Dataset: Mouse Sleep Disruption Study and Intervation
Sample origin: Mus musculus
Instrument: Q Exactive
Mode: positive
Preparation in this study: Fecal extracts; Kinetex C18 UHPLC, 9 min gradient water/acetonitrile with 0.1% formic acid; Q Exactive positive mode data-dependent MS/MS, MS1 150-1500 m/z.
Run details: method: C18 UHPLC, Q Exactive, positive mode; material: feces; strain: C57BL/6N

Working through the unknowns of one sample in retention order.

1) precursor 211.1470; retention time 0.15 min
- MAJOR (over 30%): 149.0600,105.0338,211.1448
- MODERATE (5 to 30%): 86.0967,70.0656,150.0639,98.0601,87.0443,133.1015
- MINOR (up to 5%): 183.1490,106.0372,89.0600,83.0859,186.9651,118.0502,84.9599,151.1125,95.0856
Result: By mass alone: 133.1015 C10H13+. Formula: undetermined. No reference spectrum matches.

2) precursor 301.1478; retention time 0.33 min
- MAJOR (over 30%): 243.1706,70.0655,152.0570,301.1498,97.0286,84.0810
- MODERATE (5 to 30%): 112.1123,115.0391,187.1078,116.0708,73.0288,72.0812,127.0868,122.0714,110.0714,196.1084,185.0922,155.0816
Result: By mass alone: 116.0708 C5H10NO2+, 115.0391 C5H7O3+, 84.0810 C5H10N+, 73.0288 C3H5O2+, 72.0812 C4H10N+, 70.0655 C4H8N+. Commonly read as 84.0810 (lysine or pipecolate immonium), 70.0655 (proline immonium), though other structures fit. Formula: undetermined. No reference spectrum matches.

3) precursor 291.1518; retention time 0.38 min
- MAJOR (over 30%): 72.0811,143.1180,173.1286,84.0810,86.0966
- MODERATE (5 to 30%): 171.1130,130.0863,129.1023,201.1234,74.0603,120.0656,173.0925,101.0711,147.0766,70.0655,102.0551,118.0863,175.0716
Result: By mass alone: 118.0863 C5H12NO2+, 101.0711 C4H9N2O+, 86.0966 C5H12N+, 84.0810 C5H10N+, 74.0603 C3H8NO+, 72.0811 C4H10N+, 70.0655 C4H8N+. Commonly read as 86.0966 (leucine or isoleucine immonium), 84.0810 (lysine or pipecolate immonium), though other structures fit. Formula: undetermined. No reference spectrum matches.

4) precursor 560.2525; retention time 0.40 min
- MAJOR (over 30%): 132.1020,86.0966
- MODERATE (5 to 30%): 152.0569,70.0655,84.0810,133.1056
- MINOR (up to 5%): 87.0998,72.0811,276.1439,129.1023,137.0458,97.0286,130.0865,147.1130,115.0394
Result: By mass alone: 86.0966 C5H12N+, 84.0810 C5H10N+, 70.0655 C4H8N+. Commonly read as 86.0966 (leucine or isoleucine immonium), though other structures fit. Formula: undetermined. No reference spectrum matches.

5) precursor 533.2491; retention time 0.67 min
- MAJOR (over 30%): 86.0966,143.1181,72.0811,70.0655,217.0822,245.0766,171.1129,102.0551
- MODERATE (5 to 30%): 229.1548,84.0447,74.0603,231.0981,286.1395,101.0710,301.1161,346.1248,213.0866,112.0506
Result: By mass alone: 102.0551 C4H8NO2+, 101.0710 C4H9N2O+, 86.0966 C5H12N+, 84.0447 C4H6NO+, 74.0603 C3H8NO+, 72.0811 C4H10N+, 70.0655 C4H8N+. Commonly read as 86.0966 (leucine or isoleucine immonium), 84.0447 (glutamate or glutamine fragment), 70.0655 (proline immonium), though other structures fit. Formula: undetermined. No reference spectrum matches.

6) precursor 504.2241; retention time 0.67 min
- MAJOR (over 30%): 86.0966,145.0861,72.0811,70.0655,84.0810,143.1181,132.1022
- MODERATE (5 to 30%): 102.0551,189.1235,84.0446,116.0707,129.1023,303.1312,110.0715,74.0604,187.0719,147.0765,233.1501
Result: By mass alone: 147.0765 C5H11N2O3+, 116.0707 C5H10NO2+, 102.0551 C4H8NO2+, 86.0966 C5H12N+, 84.0810 C5H10N+, 84.0446 C4H6NO+, 74.0604 C3H8NO+, 72.0811 C4H10N+, 70.0655 C4H8N+. Commonly read as 86.0966 (leucine or isoleucine immonium), 84.0810 (lysine or pipecolate immonium), 84.0446 (glutamate or glutamine fragment), though other structures fit. Formula: undetermined. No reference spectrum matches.

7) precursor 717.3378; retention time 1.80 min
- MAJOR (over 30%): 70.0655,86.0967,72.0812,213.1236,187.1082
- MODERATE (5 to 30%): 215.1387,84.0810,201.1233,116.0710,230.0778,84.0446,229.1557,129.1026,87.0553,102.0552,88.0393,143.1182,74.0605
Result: By mass alone: 116.0710 C5H10NO2+, 102.0552 C4H8NO2+, 88.0393 C3H6NO2+, 87.0553 C3H7N2O+, 86.0967 C5H12N+, 84.0810 C5H10N+, 84.0446 C4H6NO+, 74.0605 C3H8NO+, 72.0812 C4H10N+, 70.0655 C4H8N+. Commonly read as 86.0967 (leucine or isoleucine immonium), 84.0810 (lysine or pipecolate immonium), 84.0446 (glutamate or glutamine fragment), though other structures fit. Formula: undetermined. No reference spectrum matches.

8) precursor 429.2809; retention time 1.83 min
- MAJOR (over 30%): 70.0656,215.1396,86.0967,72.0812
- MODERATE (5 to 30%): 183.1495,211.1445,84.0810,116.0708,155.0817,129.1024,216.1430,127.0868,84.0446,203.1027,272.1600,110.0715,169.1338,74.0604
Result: By mass alone: 116.0708 C5H10NO2+, 86.0967 C5H12N+, 84.0810 C5H10N+, 84.0446 C4H6NO+, 74.0604 C3H8NO+, 72.0812 C4H10N+, 70.0656 C4H8N+. Commonly read as 86.0967 (leucine or isoleucine immonium), 70.0656 (proline immonium), though other structures fit. Formula: undetermined. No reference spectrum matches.

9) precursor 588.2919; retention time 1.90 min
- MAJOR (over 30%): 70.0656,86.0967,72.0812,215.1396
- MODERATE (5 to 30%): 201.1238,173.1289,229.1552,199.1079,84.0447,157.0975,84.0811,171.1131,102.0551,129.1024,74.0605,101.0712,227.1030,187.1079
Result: By mass alone: 102.0551 C4H8NO2+, 101.0712 C4H9N2O+, 86.0967 C5H12N+, 84.0811 C5H10N+, 84.0447 C4H6NO+, 74.0605 C3H8NO+, 72.0812 C4H10N+, 70.0656 C4H8N+. Commonly read as 86.0967 (leucine or isoleucine immonium), 70.0656 (proline immonium), though other structures fit. Formula: undetermined. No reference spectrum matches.

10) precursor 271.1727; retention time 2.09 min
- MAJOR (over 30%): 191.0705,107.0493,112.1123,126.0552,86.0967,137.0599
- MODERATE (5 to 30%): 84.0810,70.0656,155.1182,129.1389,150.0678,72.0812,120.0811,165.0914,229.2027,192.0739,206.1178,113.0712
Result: By mass alone: 129.1389 C7H17N2+, 112.1123 C7H14N+, 86.0967 C5H12N+, 84.0810 C5H10N+, 72.0812 C4H10N+, 70.0656 C4H8N+. Commonly read as 86.0967 (leucine or isoleucine immonium), 84.0810 (lysine or pipecolate immonium), 70.0656 (proline immonium), though other structures fit. Formula: undetermined. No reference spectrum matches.

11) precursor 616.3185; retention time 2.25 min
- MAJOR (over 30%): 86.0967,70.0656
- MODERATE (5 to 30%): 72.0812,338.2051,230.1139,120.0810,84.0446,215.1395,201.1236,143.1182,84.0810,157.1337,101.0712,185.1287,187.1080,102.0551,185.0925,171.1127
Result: By mass alone: 102.0551 C4H8NO2+, 101.0712 C4H9N2O+, 86.0967 C5H12N+, 84.0810 C5H10N+, 84.0446 C4H6NO+, 72.0812 C4H10N+, 70.0656 C4H8N+. Commonly read as 86.0967 (leucine or isoleucine immonium), 70.0656 (proline immonium), though other structures fit. Formula: undetermined. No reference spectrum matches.

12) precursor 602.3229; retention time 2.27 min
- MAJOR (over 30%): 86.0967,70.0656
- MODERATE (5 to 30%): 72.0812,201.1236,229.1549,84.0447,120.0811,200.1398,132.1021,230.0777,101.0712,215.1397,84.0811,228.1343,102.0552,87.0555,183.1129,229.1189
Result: By mass alone: 102.0552 C4H8NO2+, 101.0712 C4H9N2O+, 87.0555 C3H7N2O+, 86.0967 C5H12N+, 84.0811 C5H10N+, 84.0447 C4H6NO+, 72.0812 C4H10N+, 70.0656 C4H8N+. Commonly read as 86.0967 (leucine or isoleucine immonium), 70.0656 (proline immonium), though other structures fit. Formula: undetermined. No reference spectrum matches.

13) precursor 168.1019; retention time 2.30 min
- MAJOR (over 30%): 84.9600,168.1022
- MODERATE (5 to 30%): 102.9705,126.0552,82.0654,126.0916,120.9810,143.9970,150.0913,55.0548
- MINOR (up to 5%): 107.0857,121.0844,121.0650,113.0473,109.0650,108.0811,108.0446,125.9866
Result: Ion formula C9H14NO2+; adduct and structure open. Some main peaks are unassigned, so the spectrum may be mixed.

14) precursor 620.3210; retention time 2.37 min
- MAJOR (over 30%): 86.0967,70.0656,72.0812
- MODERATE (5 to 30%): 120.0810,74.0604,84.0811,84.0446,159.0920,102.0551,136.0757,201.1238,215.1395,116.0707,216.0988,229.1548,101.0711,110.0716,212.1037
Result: By mass alone: 159.0920 C10H11N2+, 116.0707 C5H10NO2+, 102.0551 C4H8NO2+, 101.0711 C4H9N2O+, 86.0967 C5H12N+, 84.0811 C5H10N+, 84.0446 C4H6NO+, 74.0604 C3H8NO+, 72.0812 C4H10N+, 70.0656 C4H8N+. Commonly read as 86.0967 (leucine or isoleucine immonium), 70.0656 (proline immonium), though other structures fit. Formula: undetermined. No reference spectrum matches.

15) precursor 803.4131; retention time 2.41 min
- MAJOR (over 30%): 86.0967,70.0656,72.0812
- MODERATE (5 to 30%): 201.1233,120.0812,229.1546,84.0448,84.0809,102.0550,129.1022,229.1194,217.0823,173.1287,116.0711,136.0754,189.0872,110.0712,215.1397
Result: By mass alone: 116.0711 C5H10NO2+, 102.0550 C4H8NO2+, 86.0967 C5H12N+, 84.0809 C5H10N+, 84.0448 C4H6NO+, 72.0812 C4H10N+, 70.0656 C4H8N+. Commonly read as 86.0967 (leucine or isoleucine immonium), 84.0809 (lysine or pipecolate immonium), 84.0448 (glutamate or glutamine fragment), though other structures fit. Formula: undetermined. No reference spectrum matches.
